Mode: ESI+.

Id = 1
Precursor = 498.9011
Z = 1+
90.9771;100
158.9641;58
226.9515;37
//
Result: Probably not a sample metabolite as such: salt cluster ion, C7H3O10F6Na6+. RT 0.6 min.

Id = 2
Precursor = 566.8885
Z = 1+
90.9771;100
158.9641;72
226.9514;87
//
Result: Reads as inorganic or metal-containing ion. RT 0.6 min.

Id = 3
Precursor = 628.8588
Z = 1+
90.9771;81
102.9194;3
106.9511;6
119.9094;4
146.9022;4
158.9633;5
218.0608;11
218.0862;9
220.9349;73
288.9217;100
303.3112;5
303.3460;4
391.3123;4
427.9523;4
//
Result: Reads as inorganic or metal-containing ion. RT 0.6 min.

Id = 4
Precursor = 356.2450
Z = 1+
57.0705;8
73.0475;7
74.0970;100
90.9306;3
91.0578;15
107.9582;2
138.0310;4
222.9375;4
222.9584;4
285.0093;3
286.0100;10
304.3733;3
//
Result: Small ions: 74.0970 C4H12N+, 57.0705 C4H9+. RT 1.8 min.

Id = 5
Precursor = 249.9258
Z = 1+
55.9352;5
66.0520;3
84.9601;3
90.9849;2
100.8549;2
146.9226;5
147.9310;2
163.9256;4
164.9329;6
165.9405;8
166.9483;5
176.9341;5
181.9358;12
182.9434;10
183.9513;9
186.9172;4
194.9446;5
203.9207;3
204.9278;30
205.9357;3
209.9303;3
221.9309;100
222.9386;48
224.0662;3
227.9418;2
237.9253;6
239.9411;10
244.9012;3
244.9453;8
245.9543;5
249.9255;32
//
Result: Reads as inorganic or metal-containing ion. RT 0.5 min.

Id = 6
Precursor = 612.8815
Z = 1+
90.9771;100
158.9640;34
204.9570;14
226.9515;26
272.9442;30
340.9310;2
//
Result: Reads as inorganic or metal-containing ion. RT 0.6 min.

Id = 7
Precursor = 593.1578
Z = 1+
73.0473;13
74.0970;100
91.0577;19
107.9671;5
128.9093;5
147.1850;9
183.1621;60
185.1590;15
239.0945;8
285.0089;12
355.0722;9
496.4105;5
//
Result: Reads as siloxane background ion. This scan alone may not settle the call. RT 0.6 min.

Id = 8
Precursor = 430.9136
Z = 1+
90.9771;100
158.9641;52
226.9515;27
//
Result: Probably not a sample metabolite as such: salt cluster ion, C6H6O12Na7+. RT 0.6 min.

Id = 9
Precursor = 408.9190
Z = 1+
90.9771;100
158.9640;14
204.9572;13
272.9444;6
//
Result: Reads as inorganic or metal-containing ion. RT 0.6 min.

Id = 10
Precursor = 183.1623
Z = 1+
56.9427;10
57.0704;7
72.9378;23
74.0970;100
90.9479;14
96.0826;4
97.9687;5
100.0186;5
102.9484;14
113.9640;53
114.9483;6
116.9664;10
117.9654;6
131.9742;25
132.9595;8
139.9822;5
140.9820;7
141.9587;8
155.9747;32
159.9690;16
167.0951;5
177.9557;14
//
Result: Small ions: 74.0970 C4H12N+. RT 1.8 min.

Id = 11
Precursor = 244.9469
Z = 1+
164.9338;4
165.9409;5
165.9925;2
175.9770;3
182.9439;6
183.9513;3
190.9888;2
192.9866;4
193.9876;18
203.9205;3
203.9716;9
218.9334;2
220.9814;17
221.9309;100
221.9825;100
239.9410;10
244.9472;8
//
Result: Reads as inorganic or metal-containing ion. RT 0.5 min.

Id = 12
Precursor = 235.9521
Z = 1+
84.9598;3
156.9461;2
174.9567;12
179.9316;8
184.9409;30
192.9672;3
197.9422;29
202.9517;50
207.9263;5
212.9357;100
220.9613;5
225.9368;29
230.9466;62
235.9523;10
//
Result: Reads as inorganic or metal-containing ion. RT 0.5 min.

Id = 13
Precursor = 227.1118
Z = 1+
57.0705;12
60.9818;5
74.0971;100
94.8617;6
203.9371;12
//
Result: Small ions: 74.0971 C4H12N+, 57.0705 C4H9+. RT 0.9 min.

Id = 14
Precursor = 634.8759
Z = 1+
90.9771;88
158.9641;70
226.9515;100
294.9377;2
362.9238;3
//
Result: Reads as inorganic or metal-containing ion. RT 0.6 min.

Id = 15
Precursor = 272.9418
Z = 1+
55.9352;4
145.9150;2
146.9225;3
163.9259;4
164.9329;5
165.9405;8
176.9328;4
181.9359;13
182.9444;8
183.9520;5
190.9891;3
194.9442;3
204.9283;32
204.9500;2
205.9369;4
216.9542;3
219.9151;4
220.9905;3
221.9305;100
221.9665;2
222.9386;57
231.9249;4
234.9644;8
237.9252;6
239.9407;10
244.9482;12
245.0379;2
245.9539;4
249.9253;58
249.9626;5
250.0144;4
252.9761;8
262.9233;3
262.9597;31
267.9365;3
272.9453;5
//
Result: Reads as inorganic or metal-containing ion. RT 0.5 min.

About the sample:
Instrument: Q Exactive HF
Run type: blank
Method: LC-MS/MS positive mode, Q Exactive HF
Title: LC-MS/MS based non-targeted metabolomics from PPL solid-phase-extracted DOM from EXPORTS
